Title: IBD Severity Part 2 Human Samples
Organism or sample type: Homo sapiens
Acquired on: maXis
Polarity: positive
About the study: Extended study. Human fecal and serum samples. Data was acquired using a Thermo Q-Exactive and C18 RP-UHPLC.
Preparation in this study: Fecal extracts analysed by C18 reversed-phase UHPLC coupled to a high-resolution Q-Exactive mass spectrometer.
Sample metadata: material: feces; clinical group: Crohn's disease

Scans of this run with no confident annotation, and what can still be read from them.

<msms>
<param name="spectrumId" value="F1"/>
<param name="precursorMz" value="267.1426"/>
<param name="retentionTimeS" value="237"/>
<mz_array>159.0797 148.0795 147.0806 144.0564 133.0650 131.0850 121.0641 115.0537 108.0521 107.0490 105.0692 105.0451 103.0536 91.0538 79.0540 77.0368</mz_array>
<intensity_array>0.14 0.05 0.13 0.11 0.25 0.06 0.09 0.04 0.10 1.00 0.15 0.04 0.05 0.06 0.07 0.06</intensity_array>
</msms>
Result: Ion formula probably C18H19O2+. (p = 0.80).
Possible structures for C18H22O4 [M+H-2H2O]+ (probability): Enterodiol, OCC(Cc1cccc(O)c1)C(CO)Cc1cccc(O)c1, p=20%; something else, p=80%
Assigned peaks: 77.0368 C6H5+; 79.0540 C6H7+; 91.0538 C7H7+; 103.0536 C8H7+; 105.0692 C8H9+; 107.0490 C7H7O+; 115.0537 C9H7+; 121.0641 C8H9O+; 131.0850 C10H11+; 133.0650 C9H9O+; 147.0806 C10H11O+; 159.0797 C11H11O+

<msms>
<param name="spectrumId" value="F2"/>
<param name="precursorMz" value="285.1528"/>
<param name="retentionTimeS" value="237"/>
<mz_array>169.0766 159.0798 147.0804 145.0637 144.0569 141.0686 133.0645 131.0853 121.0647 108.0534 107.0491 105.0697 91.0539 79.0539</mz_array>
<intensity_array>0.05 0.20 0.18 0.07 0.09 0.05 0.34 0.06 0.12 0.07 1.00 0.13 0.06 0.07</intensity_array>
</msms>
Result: [M+H-H2O]+ of C18H22O4; best candidate, uncertain: Enterodiol, OCC(Cc1cccc(O)c1)C(CO)Cc1cccc(O)c1. (p = 0.63).
Possible structures (probability): Enterodiol, OCC(Cc1cccc(O)c1)C(CO)Cc1cccc(O)c1 as [M+H-H2O]+, p=63%; Oc1cccc(CC2COCC2Cc2cccc(O)c2)c1 as [M+H]+, p=21%; something else, p=16%
Assigned peaks: 79.0539 C6H7+; 91.0539 C7H7+; 105.0697 C8H9+; 107.0491 C7H7O+; 121.0647 C8H9O+; 131.0853 C10H11+; 133.0645 C9H9O+; 141.0686 C11H9+; 145.0637 C10H9O+; 147.0804 C10H11O+; 159.0798 C11H11O+

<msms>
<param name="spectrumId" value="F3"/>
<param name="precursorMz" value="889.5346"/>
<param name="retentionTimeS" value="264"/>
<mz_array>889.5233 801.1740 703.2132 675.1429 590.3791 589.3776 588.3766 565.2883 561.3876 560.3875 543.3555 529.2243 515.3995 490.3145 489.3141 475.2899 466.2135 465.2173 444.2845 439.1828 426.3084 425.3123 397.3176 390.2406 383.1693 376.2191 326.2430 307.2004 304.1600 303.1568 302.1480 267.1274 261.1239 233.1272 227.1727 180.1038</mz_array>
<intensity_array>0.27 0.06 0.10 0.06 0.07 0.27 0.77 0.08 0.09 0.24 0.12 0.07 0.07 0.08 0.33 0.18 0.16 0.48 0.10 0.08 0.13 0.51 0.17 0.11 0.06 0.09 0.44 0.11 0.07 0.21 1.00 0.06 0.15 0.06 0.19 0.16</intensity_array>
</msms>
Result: [M+H]+ of C47H68N8O9; a weak lead is CC(C)CC(N)C(=O)NC(CC(C)C)C(=O)NC(C(=O)NC(C(=O)NC(Cc1ccc(O)cc1)C(=O)N1CCCC1C(=O)NC(Cc1c[nH]c2ccccc12)C(=O)O)C(C)C)C(C)C or something close to it. (p = 0.64).
Possible structures for C47H68N8O9 [M+H]+ (probability): CC(C)CC(N)C(=O)NC(CC(C)C)C(=O)NC(C(=O)NC(C(=O)NC(Cc1ccc(O)cc1)C(=O)N1CCCC1C(=O)NC(Cc1c[nH]c2ccccc12)C(=O)O)C(C)C)C(C)C, p=64%; something else, p=36%
Assigned peaks: 302.1480 C16H20N3O3+; 889.5233 precursor

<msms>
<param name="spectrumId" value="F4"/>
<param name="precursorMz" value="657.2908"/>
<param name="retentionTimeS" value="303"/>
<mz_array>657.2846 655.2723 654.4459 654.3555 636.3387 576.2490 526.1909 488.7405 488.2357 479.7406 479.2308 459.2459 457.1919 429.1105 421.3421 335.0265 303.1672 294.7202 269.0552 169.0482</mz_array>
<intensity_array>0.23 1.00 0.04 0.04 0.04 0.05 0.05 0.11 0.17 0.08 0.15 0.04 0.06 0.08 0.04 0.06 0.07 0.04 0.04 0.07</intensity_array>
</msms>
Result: Ion formula probably C34H42N4NaO8+. This ion alone may not settle the call.

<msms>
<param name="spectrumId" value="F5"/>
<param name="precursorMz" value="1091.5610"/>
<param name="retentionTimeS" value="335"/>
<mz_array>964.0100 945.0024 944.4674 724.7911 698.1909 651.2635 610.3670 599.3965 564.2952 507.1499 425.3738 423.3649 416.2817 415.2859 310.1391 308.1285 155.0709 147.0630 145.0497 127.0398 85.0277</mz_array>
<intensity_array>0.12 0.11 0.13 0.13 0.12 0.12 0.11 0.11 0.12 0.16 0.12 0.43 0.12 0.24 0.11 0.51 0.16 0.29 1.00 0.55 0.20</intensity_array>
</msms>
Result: Ion formula probably C53H87O23+. (p = 0.64).
Possible structures for C53H86O23 [M+H]+ (probability): Araliasaponin III, CC1(C)CCC2(C(=O)OC3OC(CO)C(O)C(O)C3O)C(O)CC3(C)C(=CCC4C5(C)CCC(OC6OCC(O)C(OC7OC(CO)C(O)C(OC8OC(CO)C(O)C(O)C8O)C7O)C6O)C(C)(C)C5CCC43C)C2C1, p=12%; CC1(C)CCC2(C(=O)OC3OC(COC4OC(CO)C(O)C(O)C4O)C(O)C(O)C3O)CCC3(C)C(=CCC4C5(C)CCC(OC6OC(CO)C(O)C(O)C6OC6OCC(O)C(O)C6O)C(C)(CO)C5CCC43C)C2C1, p=7%; CC1(C)CCC2(C(=O)OC3OC(COC4OC(CO)C(O)C(O)C4O)C(O)C(O)C3O)CCC3(C)C(=CCC4C5(C)CCC(OC6OCC(O)C(OC7OC(CO)C(O)C(O)C7O)C6O)C(C)(CO)C5CCC43C)C2C1, p=6%; CC1(C)CCC2(C(=O)OC3OC(COC4OC(CO)C(O)C(O)C4O)C(O)C(O)C3O)CCC3(C)C(=CCC4C5(C)CCC(OC6OC(CO)C(O)C(OC7OCC(O)C(O)C7O)C6O)C(C)(CO)C5CCC43C)C2C1, p=5%; CC1CC(OC2OCC(O)C(OC3OC(CO)C(O)C(O)C3O)C2OC2OC(CO)C(O)C(O)C2O)C(C)(C)C2CCC3(C)C(CC=C4C5CC(C)(C)CCC5(C(=O)OC5OC(CO)C(O)C(O)C5O)C(O)CC43C)C12, p=5%; something else, p=65%
Assigned peaks: 85.0277 C4H5O2+; 127.0398 C6H7O3+; 145.0497 C6H9O4+; 147.0630 C6H11O4+; 155.0709 C8H11O3+; 415.2859 C26H39O4+; 423.3649 C30H47O+; 425.3738 C30H49O+

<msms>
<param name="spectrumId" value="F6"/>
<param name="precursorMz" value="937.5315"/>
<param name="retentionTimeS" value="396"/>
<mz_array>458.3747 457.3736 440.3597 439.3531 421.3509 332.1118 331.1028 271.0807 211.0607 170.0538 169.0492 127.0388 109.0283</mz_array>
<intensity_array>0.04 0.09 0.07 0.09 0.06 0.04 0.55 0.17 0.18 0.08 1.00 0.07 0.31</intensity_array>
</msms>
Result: Likely formula C49H76O17 ([M+H]+, ion C49H77O17+). (p = 0.87).
Assigned peaks: 109.0283 C6H5O2+; 127.0388 C6H7O3+; 169.0492 C8H9O4+; 211.0607 C10H11O5+; 271.0807 C12H15O7+; 331.1028 C14H19O9+; 421.3509 C23H49O6+; 439.3531 C30H47O2+

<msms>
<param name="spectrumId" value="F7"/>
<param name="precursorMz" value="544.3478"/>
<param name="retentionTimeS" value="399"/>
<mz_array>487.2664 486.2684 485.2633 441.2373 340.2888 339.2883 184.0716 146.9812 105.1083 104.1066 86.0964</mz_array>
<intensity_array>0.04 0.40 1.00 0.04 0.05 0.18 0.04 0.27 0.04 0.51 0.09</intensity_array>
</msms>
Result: A weak lead: LPC 18:1, C26H52NO7P, [M+Na]+. (p = 0.59).
Assigned peaks: 86.0964 C5H12N+; 104.1066 C5H14NO+; 146.9812 C2H5NaO4P+; 441.2373 C21H39NaO6P+; 485.2633 C23H43NaO7P+ (C3H9N lost)

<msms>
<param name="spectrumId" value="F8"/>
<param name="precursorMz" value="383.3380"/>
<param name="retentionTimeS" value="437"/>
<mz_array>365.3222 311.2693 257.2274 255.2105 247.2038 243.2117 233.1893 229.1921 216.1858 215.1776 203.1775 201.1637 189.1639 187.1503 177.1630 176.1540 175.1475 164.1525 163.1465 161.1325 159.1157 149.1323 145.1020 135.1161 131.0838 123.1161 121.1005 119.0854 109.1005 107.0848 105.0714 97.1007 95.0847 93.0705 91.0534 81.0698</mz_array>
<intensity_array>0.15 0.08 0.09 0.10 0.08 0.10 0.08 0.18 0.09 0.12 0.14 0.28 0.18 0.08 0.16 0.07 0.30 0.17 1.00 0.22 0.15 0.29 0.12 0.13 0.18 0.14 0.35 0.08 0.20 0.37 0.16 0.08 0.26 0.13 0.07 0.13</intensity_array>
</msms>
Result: Ion formula probably C27H43O+. (p = 0.67).
Assigned peaks: 81.0698 C6H9+; 91.0534 C7H7+; 93.0705 C7H9+; 95.0847 C7H11+; 97.1007 C7H13+; 107.0848 C8H11+; 109.1005 C8H13+; 119.0854 C9H11+; 121.1005 C9H13+; 123.1161 C9H15+; 131.0838 C10H11+; 135.1161 C10H15+; 145.1020 C11H13+; 149.1323 C11H17+; 159.1157 C12H15+; 161.1325 C12H17+; 163.1465 C12H19+; 175.1475 C13H19+; 177.1630 C13H21+; 189.1639 C14H21+; 201.1637 C15H21+; 203.1775 C15H23+; 215.1776 C16H23+; 229.1921 C17H25+; 233.1893 C16H25O+; 243.2117 C18H27+; 247.2038 C17H27O+; 255.2105 C19H27+; 257.2274 C19H29+; 311.2693 C23H35+ (C4H8O lost); 365.3222 C27H41+ (H2O lost)
